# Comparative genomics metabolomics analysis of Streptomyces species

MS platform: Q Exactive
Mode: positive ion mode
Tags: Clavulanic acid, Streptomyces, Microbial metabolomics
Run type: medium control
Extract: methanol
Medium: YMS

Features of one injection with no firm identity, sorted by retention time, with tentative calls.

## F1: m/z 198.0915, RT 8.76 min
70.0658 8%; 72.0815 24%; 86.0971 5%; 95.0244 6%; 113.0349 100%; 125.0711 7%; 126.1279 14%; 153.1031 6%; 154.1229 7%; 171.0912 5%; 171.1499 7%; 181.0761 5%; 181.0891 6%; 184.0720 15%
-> Ion formula probably C13H12NO+. Another ion of the same compound would help confirm this. Much of the strong signal is not assigned to this ion.

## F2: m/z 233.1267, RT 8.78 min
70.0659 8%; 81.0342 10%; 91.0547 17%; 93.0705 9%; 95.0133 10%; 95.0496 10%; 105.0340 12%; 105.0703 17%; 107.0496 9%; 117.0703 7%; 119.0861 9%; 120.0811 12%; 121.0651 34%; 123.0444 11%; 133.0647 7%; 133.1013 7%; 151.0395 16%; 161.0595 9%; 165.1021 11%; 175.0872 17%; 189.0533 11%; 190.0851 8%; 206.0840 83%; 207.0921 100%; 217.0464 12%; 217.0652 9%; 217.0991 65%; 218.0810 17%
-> By mass alone: 165.1021 C9H13N2O+, 133.1013 C10H13+, 133.0647 C9H9O+, 123.0444 C7H7O2+, 121.0651 C8H9O+, 120.0811 C8H10N+, 119.0861 C9H11+, 107.0496 C7H7O+, 105.0703 C8H9+, 95.0496 C6H7O+, 95.0133 C5H3O2+, 93.0705 C7H9+, 91.0547 C7H7+. Commonly read as 91.0547 (benzyl or tropylium), though other structures fit. Formula: undetermined. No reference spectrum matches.

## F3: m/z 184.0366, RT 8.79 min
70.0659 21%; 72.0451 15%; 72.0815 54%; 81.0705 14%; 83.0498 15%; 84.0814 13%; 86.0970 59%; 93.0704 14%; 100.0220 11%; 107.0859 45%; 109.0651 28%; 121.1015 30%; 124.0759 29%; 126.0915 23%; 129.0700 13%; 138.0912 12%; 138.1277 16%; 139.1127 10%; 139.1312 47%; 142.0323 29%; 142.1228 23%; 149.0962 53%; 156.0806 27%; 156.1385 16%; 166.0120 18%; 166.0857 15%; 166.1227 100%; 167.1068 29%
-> Ion formula probably C9H7NNaO2+. Another ion of the same compound would help confirm this. Much of the strong signal is not assigned to this ion.

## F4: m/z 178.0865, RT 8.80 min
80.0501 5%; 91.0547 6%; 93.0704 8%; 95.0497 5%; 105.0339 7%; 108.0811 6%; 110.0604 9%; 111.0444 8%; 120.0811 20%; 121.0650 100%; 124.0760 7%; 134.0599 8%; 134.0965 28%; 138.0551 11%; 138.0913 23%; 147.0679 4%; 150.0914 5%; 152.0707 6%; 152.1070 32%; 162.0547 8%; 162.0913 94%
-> Tentatively N-Acetyldopamine, CC(=O)NCCc1ccc(O)c(O)c1 or a related isomer (C10H13NO3, [M+H-H2O]+). Estimated probability 0.51.
Fragment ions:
  80.0501 = C5H6N+ (loss of C5H6O2)
  91.0547 = C7H7+ (loss of C3H5NO2)
  93.0704 = C7H9+ (loss of C3H3NO2)
  95.0497 = C6H7O+ (loss of C4H5NO)
  105.0339 = C7H5O+ (loss of C3H7NO)
  108.0811 = C7H10N+ (loss of C3H2O2)
  110.0604 = C6H8NO+ (loss of C4H4O)
  111.0444 = C6H7O2+ (loss of C4H5N)
  120.0811 = C8H10N+ (loss of C2H2O2)
  121.0650 = C8H9O+ (loss of C2H3NO)
  124.0760 = C7H10NO+ (loss of C3H2O)
  134.0599 = C8H8NO+ (loss of C2H4O)
  134.0965 = C9H12N+ (loss of CO2)
  138.0551 = C7H8NO2+ (loss of C3H4)
  150.0914 = C9H12NO+ (loss of CO)
  152.0707 = C8H10NO2+ (loss of C2H2)
  162.0547 = C9H8NO2+ (loss of CH4)
Chance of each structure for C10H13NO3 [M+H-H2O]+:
  N-Acetyldopamine, CC(=O)NCCc1ccc(O)c(O)c1 31%
  2-hydroxy-N-[2-(4-hydroxyphenyl)ethyl]acetamide, O=C(CO)NCCc1ccc(O)cc1 (in silico) 3%
  not listed 66%

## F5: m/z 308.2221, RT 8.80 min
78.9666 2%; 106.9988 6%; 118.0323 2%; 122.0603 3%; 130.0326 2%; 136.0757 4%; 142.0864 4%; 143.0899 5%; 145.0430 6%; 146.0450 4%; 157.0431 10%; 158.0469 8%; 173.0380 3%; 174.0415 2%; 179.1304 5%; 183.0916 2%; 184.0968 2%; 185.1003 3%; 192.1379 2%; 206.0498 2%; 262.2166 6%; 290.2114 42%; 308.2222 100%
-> C18H30NO3+; most likely C18H29NO3 as [M+H]+. No structure assigned. Estimated probability 0.82.
Fragment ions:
  122.0603 = C7H8NO+
  136.0757 = C8H10NO+
  142.0864 = C7H12NO2+
  179.1304 = C11H17NO+•
  184.0968 = C9H14NO3+
  192.1379 = C12H18NO+
  262.2166 = C17H28NO+ (loss of CH2O2)
  290.2114 = C18H28NO2+ (loss of H2O)
  308.2222 = precursor
Chance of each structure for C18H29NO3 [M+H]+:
  O=C(O)CC1(CN2CC3(CCCCC3)CC2=O)CCCCC1 38%
  1-hydroxy-12-(5-hydroxy-6-methylpyridin-2-yl)dodecan-6-one, Cc1nc(CCCCCCC(=O)CCCCCO)ccc1O 5%
  CC(=O)CCCCCCCCCCc1c(O)ccc(C)[n+]1[O-] 4%
  not listed 53%

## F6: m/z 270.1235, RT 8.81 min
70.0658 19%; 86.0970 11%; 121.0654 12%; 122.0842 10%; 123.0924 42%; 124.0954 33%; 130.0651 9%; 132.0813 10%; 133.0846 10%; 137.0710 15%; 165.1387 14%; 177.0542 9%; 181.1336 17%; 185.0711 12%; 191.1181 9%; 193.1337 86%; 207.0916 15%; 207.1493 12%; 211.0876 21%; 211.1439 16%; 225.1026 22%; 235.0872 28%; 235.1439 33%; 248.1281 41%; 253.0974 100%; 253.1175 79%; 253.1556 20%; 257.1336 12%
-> C15H16N3O2+; most likely C15H15N3O2 as [M+H]+. No structure assigned. Much of the strong signal is not assigned to this ion.

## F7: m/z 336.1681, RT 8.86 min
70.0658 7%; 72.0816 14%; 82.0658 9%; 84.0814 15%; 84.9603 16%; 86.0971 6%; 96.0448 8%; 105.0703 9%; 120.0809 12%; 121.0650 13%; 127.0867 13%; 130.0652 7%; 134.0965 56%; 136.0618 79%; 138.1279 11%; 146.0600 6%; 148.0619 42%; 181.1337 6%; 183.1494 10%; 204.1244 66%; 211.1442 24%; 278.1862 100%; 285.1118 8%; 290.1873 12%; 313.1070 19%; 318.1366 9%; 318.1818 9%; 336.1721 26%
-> By mass alone: 148.0619 C6H6N5+, 138.1279 C9H16N+, 136.0618 C5H6N5+, 134.0965 C9H12N+, 130.0652 C9H8N+, 127.0867 C6H11N2O+, 121.0650 C8H9O+, 120.0809 C8H10N+, 105.0703 C8H9+, 96.0448 C5H6NO+, 86.0971 C5H12N+, 84.0814 C5H10N+. Commonly read as 136.0618 (protonated adenine), 84.0814 (lysine or pipecolate immonium), though other structures fit. Formula: undetermined. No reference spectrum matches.

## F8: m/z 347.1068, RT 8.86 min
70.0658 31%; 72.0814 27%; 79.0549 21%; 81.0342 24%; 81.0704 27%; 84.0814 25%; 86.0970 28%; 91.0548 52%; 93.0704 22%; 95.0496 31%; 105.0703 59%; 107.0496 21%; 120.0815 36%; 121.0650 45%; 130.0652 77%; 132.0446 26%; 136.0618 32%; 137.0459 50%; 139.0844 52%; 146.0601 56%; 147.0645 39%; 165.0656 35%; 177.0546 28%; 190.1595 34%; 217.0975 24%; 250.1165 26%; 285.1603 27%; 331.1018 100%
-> By mass alone: 165.0656 C8H9N2O2+, 137.0459 C5H5N4O+, 136.0618 C5H6N5+, 130.0652 C9H8N+, 121.0650 C8H9O+, 120.0815 C8H10N+, 107.0496 C7H7O+, 105.0703 C8H9+, 95.0496 C6H7O+, 93.0704 C7H9+, 91.0548 C7H7+, 86.0970 C5H12N+, 84.0814 C5H10N+, 81.0704 C6H9+, 79.0549 C6H7+, 72.0814 C4H10N+, 70.0658 C4H8N+. Commonly read as 136.0618 (protonated adenine), 130.0652 (indole methylene), 120.0815 (phenylalanine immonium), though other structures fit. Formula: undetermined. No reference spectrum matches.

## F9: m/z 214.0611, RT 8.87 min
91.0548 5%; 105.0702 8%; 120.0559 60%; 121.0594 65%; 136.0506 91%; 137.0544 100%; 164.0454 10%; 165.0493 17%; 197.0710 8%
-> By mass alone: 120.0559 C6H6N3+, 105.0702 C8H9+. Formula: undetermined. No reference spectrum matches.

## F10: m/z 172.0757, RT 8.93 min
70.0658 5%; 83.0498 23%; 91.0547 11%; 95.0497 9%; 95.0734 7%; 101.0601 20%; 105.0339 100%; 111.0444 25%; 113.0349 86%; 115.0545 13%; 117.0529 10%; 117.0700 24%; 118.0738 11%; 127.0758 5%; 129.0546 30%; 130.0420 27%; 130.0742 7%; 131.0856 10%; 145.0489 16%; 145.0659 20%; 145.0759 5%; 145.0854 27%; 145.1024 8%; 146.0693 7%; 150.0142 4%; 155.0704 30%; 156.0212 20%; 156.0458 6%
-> The ion is C11H10NO+. Another ion of the same compound would help confirm this. Much of the strong signal is not assigned to this ion.

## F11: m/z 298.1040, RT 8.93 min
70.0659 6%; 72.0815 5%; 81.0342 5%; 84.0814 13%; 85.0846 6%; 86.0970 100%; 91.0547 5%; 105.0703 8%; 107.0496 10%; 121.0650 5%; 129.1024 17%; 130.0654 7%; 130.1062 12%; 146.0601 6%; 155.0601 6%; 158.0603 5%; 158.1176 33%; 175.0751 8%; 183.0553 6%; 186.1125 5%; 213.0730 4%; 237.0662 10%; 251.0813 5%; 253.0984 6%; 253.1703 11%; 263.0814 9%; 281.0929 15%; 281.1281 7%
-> By mass alone: 158.1176 C8H16NO2+, 130.0654 C9H8N+, 129.1024 C6H13N2O+, 107.0496 C7H7O+, 105.0703 C8H9+, 86.0970 C5H12N+, 84.0814 C5H10N+. Commonly read as 86.0970 (leucine or isoleucine immonium), though other structures fit. Formula candidates: C10H21NO7P+ (score 0.10, explains 44%). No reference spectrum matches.

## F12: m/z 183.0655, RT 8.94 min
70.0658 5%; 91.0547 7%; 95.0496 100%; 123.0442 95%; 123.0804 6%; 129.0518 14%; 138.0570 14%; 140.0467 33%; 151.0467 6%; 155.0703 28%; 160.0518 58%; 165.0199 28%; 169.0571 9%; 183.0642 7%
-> Ion formula probably C9H11O4+. Estimated probability 0.80.
Fragment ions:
  91.0547 = C7H7+ (loss of C2H4O4)
  95.0496 = C6H7O+ (loss of C3H4O3)
  123.0442 = C7H7O2+ (loss of C2H4O2)
  140.0467 = C7H8O3+•
  155.0703 = C8H11O3+ (loss of CO)
  183.0642 = precursor

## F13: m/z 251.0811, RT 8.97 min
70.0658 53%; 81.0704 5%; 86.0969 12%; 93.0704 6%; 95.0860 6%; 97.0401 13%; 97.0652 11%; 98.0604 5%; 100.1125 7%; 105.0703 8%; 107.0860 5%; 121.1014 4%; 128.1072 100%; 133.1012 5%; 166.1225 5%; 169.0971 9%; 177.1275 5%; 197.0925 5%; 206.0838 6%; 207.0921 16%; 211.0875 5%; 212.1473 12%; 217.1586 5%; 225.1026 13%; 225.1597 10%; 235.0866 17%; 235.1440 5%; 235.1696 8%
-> Losses from the precursor: CO2 to 207.0921. By mass alone: 169.0971 C8H13N2O2+, 128.1072 C7H14NO+, 105.0703 C8H9+, 100.1125 C6H14N+, 98.0604 C5H8NO+, 97.0652 C6H9O+, 97.0401 C4H5N2O+, 95.0860 C7H11+, 93.0704 C7H9+, 86.0969 C5H12N+, 81.0704 C6H9+. Formula: undetermined. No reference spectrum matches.

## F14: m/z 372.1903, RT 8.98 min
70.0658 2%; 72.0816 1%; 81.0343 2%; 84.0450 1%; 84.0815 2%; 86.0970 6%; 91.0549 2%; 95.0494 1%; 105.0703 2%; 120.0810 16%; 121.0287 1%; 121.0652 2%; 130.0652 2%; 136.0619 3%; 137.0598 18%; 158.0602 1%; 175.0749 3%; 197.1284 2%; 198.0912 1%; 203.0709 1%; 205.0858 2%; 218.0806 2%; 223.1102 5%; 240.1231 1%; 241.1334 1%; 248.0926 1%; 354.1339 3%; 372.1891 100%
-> By mass alone: 136.0619 C5H6N5+, 130.0652 C9H8N+, 121.0652 C8H9O+, 120.0810 C8H10N+, 105.0703 C8H9+, 95.0494 C6H7O+, 91.0549 C7H7+, 86.0970 C5H12N+. Commonly read as 136.0619 (protonated adenine), 120.0810 (phenylalanine immonium), 86.0970 (leucine or isoleucine immonium), though other structures fit. Formula: undetermined. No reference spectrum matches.

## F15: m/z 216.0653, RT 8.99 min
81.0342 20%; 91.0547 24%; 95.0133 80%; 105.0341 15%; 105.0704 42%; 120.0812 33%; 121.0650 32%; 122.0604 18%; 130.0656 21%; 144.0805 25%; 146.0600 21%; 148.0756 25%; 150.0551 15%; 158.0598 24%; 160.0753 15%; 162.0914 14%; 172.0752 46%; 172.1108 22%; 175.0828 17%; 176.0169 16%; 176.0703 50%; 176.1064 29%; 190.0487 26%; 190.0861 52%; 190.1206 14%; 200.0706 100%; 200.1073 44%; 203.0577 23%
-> C12H10NO3+; most likely C12H9NO3 as [M+H]+. No structure assigned. Estimated probability 0.79.
Fragment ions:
  81.0342 = C5H5O+
  91.0547 = C7H7+
  95.0133 = C5H3O2+
  105.0341 = C7H5O+
  130.0656 = C9H8N+ (loss of C3H2O3)
  144.0805 = C10H10N+ (loss of C2O3)
  146.0600 = C9H8NO+ (loss of C3H2O2)
  150.0551 = C8H8NO2+ (loss of C4H2O)
  158.0598 = C10H8NO+ (loss of C2H2O2)
  160.0753 = C10H10NO+ (loss of C2O2)
  172.0752 = C11H10NO+ (loss of CO2)
  203.0577 = C11H9NO3+•

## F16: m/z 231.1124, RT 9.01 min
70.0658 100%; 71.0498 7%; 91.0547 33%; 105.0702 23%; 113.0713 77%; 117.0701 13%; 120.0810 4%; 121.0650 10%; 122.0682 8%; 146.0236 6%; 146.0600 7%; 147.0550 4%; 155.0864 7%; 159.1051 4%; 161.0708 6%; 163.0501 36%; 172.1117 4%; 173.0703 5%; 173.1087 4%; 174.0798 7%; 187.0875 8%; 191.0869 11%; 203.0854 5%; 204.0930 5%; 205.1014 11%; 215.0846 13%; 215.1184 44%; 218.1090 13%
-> Ion formula probably C13H15N2O2+. Estimated probability 0.81.
Fragment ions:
  70.0658 = C4H8N+
  71.0498 = C4H7O+
  91.0547 = C7H7+
  105.0702 = C8H9+
  113.0713 = C5H9N2O+
  117.0701 = C9H9+
  120.0810 = C8H10N+
  121.0650 = C8H9O+
  146.0600 = C9H8NO+ (loss of C4H7NO)
  147.0550 = C8H7N2O+ (loss of C5H8O)
  155.0864 = C12H11+ (loss of CH4N2O2)
  161.0708 = C9H9N2O+ (loss of C4H6O)
  163.0501 = C8H7N2O2+ (loss of C5H8)
  172.1117 = C12H14N+ (loss of CHNO2)
  173.0703 = C10H9N2O+ (loss of C3H6O)
  187.0875 = C11H11N2O+ (loss of C2H4O)

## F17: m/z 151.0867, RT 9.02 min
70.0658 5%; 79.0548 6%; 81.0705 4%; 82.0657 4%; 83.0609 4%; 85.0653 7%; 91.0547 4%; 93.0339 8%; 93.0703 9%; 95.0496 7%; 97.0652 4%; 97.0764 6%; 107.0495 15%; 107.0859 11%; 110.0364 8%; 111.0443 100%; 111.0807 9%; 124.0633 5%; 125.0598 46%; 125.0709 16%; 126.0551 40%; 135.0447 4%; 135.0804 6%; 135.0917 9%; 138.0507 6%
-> Ion formula probably C8H11N2O+. Much of the strong signal is not assigned to this ion.

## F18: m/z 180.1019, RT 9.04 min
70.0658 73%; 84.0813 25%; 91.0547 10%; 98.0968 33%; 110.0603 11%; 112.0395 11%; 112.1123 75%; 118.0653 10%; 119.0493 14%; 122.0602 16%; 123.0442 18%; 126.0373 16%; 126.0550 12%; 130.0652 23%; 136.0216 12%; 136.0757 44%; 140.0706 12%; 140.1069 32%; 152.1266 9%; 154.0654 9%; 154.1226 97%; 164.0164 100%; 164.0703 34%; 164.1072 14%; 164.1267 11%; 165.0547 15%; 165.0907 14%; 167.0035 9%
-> Ion formula probably C10H14NO2+. Estimated probability 0.82.
Fragment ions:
  70.0658 = C4H8N+
  84.0813 = C5H10N+ (loss of C5H4O2)
  91.0547 = C7H7+ (loss of C3H7NO2)
  98.0968 = C6H12N+ (loss of C4H2O2)
  110.0603 = C6H8NO+ (loss of C4H6O)
  112.0395 = C5H6NO2+ (loss of C5H8)
  118.0653 = C8H8N+ (loss of C2H6O2)
  119.0493 = C8H7O+ (loss of C2H7NO)
  122.0602 = C7H8NO+ (loss of C3H6O)
  123.0442 = C7H7O2+ (loss of C3H7N)
  126.0550 = C6H8NO2+ (loss of C4H6)
  130.0652 = C9H8N+ (loss of CH6O2)
  136.0757 = C8H10NO+ (loss of C2H4O)
  140.0706 = C7H10NO2+ (loss of C3H4)
  164.0703 = C9H10NO2+ (loss of CH4)

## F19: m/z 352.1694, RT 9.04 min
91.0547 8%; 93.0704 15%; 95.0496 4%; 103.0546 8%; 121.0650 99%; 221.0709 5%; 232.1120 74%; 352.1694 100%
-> Formula candidates: C25H22NO+ (score 0.90, explains 78%); C17H26N3O3S+ (score 0.10, explains 89%). Assuming C25H22NO+: assigned ions: 232.1120 C17H14N+, 121.0650 C8H9O+, 103.0546 C8H7+, 95.0496 C6H7O+, 93.0704 C7H9+, 91.0547 C7H7+. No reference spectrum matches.
